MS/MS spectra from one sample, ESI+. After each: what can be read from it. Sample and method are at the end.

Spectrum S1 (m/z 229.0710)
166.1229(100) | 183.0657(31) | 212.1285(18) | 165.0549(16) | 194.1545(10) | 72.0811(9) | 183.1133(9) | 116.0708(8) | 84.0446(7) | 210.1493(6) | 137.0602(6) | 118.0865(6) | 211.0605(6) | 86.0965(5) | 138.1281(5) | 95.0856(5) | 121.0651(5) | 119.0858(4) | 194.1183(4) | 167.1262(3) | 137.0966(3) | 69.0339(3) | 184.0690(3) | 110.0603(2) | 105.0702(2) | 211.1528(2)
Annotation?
Best ion formula, uncertain: C10H13O6+. Some main peaks are unassigned, so the spectrum may be mixed. RT 1.6 min.

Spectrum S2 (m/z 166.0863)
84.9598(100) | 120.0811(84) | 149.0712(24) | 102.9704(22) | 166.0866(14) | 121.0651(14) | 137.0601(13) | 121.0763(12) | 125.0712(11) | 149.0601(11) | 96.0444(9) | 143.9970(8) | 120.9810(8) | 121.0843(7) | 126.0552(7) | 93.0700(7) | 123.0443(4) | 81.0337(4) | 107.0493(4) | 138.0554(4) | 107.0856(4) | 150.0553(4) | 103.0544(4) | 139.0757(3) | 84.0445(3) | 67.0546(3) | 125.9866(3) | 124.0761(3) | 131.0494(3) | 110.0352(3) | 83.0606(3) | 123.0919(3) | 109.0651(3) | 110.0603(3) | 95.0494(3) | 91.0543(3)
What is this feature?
The ion is C9H12NO2+. Some main peaks are unassigned, so the spectrum may be mixed. RT 1.6 min.

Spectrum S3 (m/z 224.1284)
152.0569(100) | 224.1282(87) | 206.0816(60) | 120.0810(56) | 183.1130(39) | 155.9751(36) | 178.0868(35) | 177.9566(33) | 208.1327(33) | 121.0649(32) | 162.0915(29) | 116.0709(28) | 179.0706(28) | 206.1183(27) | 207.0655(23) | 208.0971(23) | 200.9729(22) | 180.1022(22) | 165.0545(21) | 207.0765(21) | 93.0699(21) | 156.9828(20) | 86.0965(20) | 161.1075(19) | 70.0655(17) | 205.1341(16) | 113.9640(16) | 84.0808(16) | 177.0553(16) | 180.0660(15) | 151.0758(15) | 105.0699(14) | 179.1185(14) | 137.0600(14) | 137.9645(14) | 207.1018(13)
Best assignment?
Best ion formula, uncertain: C12H18NO3+. RT 1.6 min.

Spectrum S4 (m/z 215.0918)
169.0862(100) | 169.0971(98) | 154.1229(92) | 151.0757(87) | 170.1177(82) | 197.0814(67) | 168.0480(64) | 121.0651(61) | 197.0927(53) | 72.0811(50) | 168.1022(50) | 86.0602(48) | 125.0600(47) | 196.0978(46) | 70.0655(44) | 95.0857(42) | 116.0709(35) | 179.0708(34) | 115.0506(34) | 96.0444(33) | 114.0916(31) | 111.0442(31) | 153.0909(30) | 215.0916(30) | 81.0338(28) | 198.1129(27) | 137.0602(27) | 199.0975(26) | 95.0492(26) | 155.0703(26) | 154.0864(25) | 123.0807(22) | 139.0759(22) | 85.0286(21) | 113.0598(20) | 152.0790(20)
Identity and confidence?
Neutral losses: H2O to 197.0814, 2 H2O to 179.0708, CH2O2 to 169.0862, CH2O2 + H2O to 151.0757. By mass alone: 169.0971 C8H13N2O2+, 155.0703 C8H11O3+, 154.0864 C8H12NO2+, 151.0757 C9H11O2+, 139.0759 C8H11O2+, 137.0602 C8H9O2+, 125.0600 C7H9O2+, 123.0807 C8H11O+, 121.0651 C8H9O+, 113.0598 C6H9O2+, 111.0442 C6H7O2+, 96.0444 C5H6NO+, 95.0857 C7H11+, 95.0492 C6H7O+, 86.0602 C4H8NO+, 85.0286 C4H5O2+, 81.0338 C5H5O+, 72.0811 C4H10N+, 70.0655 C4H8N+. Possible markers: 70.0655 (proline immonium). RT 1.7 min.

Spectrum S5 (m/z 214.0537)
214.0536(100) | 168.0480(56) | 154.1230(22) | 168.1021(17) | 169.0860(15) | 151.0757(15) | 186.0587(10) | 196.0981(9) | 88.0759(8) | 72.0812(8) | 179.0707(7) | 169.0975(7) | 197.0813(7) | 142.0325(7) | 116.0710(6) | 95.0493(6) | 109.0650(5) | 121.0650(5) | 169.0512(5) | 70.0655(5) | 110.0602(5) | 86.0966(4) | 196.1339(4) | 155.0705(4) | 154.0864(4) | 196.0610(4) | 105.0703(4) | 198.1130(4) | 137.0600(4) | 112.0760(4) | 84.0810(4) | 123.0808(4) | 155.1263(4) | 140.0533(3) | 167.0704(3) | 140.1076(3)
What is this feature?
Neutral losses: CO to 186.0587, CH2O2 to 168.0480. By mass alone: 155.0705 C8H11O3+, 154.0864 C8H12NO2+, 151.0757 C9H11O2+, 137.0600 C8H9O2+, 123.0808 C8H11O+, 121.0650 C8H9O+, 116.0710 C5H10NO2+, 112.0760 C6H10NO+, 110.0602 C6H8NO+, 109.0650 C7H9O+, 105.0703 C8H9+, 95.0493 C6H7O+, 88.0759 C4H10NO+, 84.0810 C5H10N+, 72.0812 C4H10N+, 70.0655 C4H8N+. RT 1.7 min.

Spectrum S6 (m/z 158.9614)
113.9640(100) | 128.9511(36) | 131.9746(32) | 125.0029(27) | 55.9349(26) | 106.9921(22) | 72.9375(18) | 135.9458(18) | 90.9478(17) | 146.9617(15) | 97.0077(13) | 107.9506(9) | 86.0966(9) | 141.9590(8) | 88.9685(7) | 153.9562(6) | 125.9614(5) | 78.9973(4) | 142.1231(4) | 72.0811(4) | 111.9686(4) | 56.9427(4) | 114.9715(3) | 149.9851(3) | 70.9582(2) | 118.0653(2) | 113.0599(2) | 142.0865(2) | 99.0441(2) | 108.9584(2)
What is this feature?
Likely inorganic or metal-containing ion. Confidence 0.80. RT 1.7 min.

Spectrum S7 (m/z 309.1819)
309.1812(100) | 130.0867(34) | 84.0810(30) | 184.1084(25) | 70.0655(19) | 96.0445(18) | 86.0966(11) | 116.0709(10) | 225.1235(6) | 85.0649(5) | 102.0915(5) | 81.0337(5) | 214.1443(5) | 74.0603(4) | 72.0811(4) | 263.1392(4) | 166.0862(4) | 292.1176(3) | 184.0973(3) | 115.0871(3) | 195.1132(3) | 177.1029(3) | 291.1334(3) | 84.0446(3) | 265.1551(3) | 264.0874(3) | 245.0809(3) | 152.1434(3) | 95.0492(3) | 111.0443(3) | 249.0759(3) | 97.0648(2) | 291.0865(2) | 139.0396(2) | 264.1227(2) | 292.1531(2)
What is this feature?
Best ion formula, uncertain: C16H25N2O4+. Confidence 0.64. RT 1.7 min.
Annotated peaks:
  309.1812 C16H25N2O4+ precursor
  265.1551 C14H21N2O3+
  264.1227 C14H18NO4+
  263.1392 C14H19N2O3+
  225.1235 C11H17N2O3+
  214.1443 C11H20NO3+
  195.1132 C10H15N2O2+
  184.0973 C9H14NO3+
  177.1029 C10H13N2O+
  166.0862 C9H12NO2+
  152.1434 C10H18N+
  139.0396 C7H7O3+
  130.0867 C6H12NO2+
  116.0709 C5H10NO2+
  115.0871 C5H11N2O+
  111.0443 C6H7O2+
  102.0915 C5H12NO+
  97.0648 C6H9O+
  96.0445 C5H6NO+
  95.0492 C6H7O+
  86.0966 C5H12N+
  85.0649 C5H9O+
  84.0810 C5H10N+
  84.0446 C4H6NO+
  81.0337 C5H5O+
  74.0603 C3H8NO+
  72.0811 C4H10N+
  70.0655 C4H8N+

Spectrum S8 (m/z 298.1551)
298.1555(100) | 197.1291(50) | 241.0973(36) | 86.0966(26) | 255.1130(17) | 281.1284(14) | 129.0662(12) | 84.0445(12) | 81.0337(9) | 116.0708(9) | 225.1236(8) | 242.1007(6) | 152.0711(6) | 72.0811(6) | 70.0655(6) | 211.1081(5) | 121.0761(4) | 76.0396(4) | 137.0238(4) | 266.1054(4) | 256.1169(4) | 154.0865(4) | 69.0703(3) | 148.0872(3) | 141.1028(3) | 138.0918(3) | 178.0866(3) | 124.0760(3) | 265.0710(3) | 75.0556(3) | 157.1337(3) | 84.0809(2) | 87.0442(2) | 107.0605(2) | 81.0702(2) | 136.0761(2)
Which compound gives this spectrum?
C17H20N3O2+; most likely C17H19N3O2 as [M+H]+. No structure assigned. Confidence 0.80. RT 1.8 min.
Annotated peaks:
  298.1555 C17H20N3O2+ precursor
  281.1284 C17H17N2O2+
  255.1130 C15H15N2O2+
  241.0973 C14H13N2O2+
  178.0866 C10H12NO2+
  154.0865 C8H12NO2+
  152.0711 C8H10NO2+
  148.0872 C8H10N3+
  141.1028 C7H13N2O+
  138.0918 C8H12NO+
  136.0761 C8H10NO+
  129.0662 C5H9N2O2+
  124.0760 C7H10NO+
  121.0761 C7H9N2+
  116.0708 C5H10NO2+
  107.0605 C6H7N2+
  87.0442 C4H7O2+
  86.0966 C5H12N+
  84.0809 C5H10N+
  84.0445 C4H6NO+
  81.0702 C6H9+
  81.0337 C5H5O+
  76.0396 C2H6NO2+
  75.0556 C2H7N2O+
  72.0811 C4H10N+
  70.0655 C4H8N+
  69.0703 C5H9+

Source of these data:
Organism: Homo sapiens
Mass spectrometer: Q Exactive
Preparation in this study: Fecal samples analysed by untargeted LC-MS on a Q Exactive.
Material: feces
Clinical group: inflammatory bowel disease
Dataset: IBD Stool Samples Metabolomics
Accession: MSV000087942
